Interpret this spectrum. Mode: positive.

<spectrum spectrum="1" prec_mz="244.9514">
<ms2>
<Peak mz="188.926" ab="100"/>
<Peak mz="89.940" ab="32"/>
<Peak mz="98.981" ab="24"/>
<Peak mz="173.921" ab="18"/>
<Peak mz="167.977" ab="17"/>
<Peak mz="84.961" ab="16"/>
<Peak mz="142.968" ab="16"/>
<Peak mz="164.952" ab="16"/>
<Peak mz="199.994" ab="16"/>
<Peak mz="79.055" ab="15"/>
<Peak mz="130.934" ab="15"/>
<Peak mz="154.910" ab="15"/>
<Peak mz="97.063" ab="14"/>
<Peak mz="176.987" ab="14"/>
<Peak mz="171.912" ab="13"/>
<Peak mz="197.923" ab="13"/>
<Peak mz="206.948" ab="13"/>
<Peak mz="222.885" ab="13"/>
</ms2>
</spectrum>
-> No formula scored well. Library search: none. Observed at 0.9 min.

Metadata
Sample origin: Mus musculus
Mass spectrometer: maXis
Study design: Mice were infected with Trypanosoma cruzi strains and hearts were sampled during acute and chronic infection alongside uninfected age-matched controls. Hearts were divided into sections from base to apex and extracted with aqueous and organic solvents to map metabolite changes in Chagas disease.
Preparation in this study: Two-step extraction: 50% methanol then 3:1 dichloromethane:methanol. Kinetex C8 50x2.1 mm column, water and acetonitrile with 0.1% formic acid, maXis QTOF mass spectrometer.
Material: heart tissue
Health: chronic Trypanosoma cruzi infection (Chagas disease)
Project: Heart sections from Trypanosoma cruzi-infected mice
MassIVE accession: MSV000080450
